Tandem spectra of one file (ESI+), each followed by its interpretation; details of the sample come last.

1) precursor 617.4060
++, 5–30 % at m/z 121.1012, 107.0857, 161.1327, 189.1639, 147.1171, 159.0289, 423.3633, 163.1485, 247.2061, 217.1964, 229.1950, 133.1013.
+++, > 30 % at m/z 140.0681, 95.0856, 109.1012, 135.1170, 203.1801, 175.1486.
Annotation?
The ion is C36H57O8+. Confidence 1.00. Eluted at 4.5 min.
Candidates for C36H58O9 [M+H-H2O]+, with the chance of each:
- soyasapogenol B 3-O-beta-glucuronide, CC1(C)CC(O)C2(C)CCC3(C)C(=CCC4C5(C)CCC(OC6OC(C(=O)O)C(O)C(O)C6O)C(C)(CO)C5CCC43C)C2C1 0.21
- something else 0.79
Fragment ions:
- 423.3633: C30H47O+
- 247.2061: C17H27O+
- 229.1950: C17H25+
- 217.1964: C16H25+
- 203.1801: C15H23+
- 189.1639: C14H21+
- 175.1486: C13H19+
- 163.1485: C12H19+
- 161.1327: C12H17+
- 159.0289: C6H7O5+
- 147.1171: C11H15+
- 135.1170: C10H15+
- 133.1013: C10H13+
- 121.1012: C9H13+
- 109.1012: C8H13+
- 107.0857: C8H11+
- 95.0856: C7H11+

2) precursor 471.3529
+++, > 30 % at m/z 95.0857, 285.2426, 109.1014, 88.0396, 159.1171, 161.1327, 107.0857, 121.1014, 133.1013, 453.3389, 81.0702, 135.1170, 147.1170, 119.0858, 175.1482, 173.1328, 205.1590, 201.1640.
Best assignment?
Tentative composition C24H47N4O5+. The call may need more than this one scan. Confidence 0.72. Eluted at 4.8 min.
Candidates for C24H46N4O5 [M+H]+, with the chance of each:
- NCCCCCCNC(=O)CCCCC(=O)NCCCCCCNC(=O)CCCCC(=O)O 0.33
- something else 0.67
Fragment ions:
- 285.2426: C17H33O3+
- 205.1590: C14H21O+
- 201.1640: C15H21+
- 175.1482: C13H19+
- 173.1328: C13H17+
- 161.1327: C12H17+
- 159.1171: C12H15+
- 147.1170: C11H15+
- 135.1170: C10H15+
- 133.1013: C10H13+
- 121.1014: C9H13+
- 119.0858: C9H11+
- 109.1014: C8H13+
- 107.0857: C8H11+
- 95.0857: C7H11+
- 88.0396: C3H6NO2+
- 81.0702: C6H9+

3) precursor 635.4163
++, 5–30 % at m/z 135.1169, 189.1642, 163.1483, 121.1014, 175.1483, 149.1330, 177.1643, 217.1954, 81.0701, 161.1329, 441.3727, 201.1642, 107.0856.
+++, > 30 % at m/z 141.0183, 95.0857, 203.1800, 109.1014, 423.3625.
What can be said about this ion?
C36H59O9+; most likely C36H58O9 as [M+H]+. No structure assigned. Confidence 0.89. Eluted at 4.8 min.
Candidates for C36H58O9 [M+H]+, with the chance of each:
- soyasapogenol B 3-O-beta-glucuronide, CC1(C)CC(O)C2(C)CCC3(C)C(=CCC4C5(C)CCC(OC6OC(C(=O)O)C(O)C(O)C6O)C(C)(CO)C5CCC43C)C2C1 0.17
- something else 0.83
Fragment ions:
- 441.3727: C30H49O2+
- 423.3625: C30H47O+
- 217.1954: C16H25+
- 203.1800: C15H23+
- 201.1642: C15H21+
- 189.1642: C14H21+
- 177.1643: C13H21+
- 175.1483: C13H19+
- 163.1483: C12H19+
- 161.1329: C12H17+
- 149.1330: C11H17+
- 141.0183: C6H5O4+
- 135.1169: C10H15+
- 121.1014: C9H13+
- 109.1014: C8H13+
- 107.0856: C8H11+
- 95.0857: C7H11+
- 81.0701: C6H9+

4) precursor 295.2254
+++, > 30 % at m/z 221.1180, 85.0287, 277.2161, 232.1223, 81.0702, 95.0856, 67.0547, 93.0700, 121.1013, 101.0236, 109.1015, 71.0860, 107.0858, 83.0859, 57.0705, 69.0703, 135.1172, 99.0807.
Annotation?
The ion is C18H31O3+. Confidence 1.00. Eluted at 4.8 min.
Fragment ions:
- 277.2161: C18H29O2+ loss of H2O
- 135.1172: C10H15+
- 121.1013: C9H13+
- 109.1015: C8H13+
- 107.0858: C8H11+
- 101.0236: C4H5O3+
- 99.0807: C6H11O+
- 95.0856: C7H11+
- 93.0700: C7H9+
- 85.0287: C4H5O2+
- 83.0859: C6H11+
- 81.0702: C6H9+
- 71.0860: C5H11+
- 69.0703: C5H9+
- 67.0547: C5H7+
- 57.0705: C4H9+

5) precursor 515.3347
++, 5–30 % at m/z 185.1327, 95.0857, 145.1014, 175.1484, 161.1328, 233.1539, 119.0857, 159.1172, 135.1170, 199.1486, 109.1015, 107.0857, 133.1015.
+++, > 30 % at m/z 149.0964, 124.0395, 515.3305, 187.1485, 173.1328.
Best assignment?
C31H47O6+; most likely C31H46O6 as [M+H]+. No structure assigned. Confidence 0.81. Eluted at 4.8 min.
Fragment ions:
- 233.1539: C15H21O2+
- 199.1486: C15H19+
- 187.1485: C14H19+
- 185.1327: C14H17+
- 175.1484: C13H19+
- 173.1328: C13H17+
- 161.1328: C12H17+
- 159.1172: C12H15+
- 149.0964: C10H13O+
- 145.1014: C11H13+
- 135.1170: C10H15+
- 133.1015: C10H13+
- 119.0857: C9H11+
- 109.1015: C8H13+
- 107.0857: C8H11+
- 95.0857: C7H11+

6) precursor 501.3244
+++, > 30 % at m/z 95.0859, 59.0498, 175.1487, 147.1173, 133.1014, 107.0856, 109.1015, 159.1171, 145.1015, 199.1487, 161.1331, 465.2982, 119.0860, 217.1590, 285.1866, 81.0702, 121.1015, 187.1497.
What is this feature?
C30H45O6+; most likely C30H44O6 as [M+H]+. No structure assigned. A better scan would help confirm this. Confidence 0.73. Eluted at 4.9 min.
Fragment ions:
- 465.2982: C30H41O4+ loss of 2 H2O
- 285.1866: C19H25O2+
- 217.1590: C15H21O+
- 199.1487: C15H19+
- 175.1487: C13H19+
- 161.1331: C12H17+
- 159.1171: C12H15+
- 147.1173: C11H15+
- 145.1015: C11H13+
- 133.1014: C10H13+
- 121.1015: C9H13+
- 119.0860: C9H11+
- 109.1015: C8H13+
- 107.0856: C8H11+
- 95.0859: C7H11+
- 81.0702: C6H9+
- 59.0498: C3H7O+

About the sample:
Organism or sample type: Mus musculus
Acquired on: QExactive
Preparation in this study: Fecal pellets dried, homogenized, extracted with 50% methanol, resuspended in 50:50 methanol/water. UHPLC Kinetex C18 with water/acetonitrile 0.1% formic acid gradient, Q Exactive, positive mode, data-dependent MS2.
Strain: DBA/2J
Time: 2 weeks
Material: feces
Data set: Mouse Paroxetine administration
Repository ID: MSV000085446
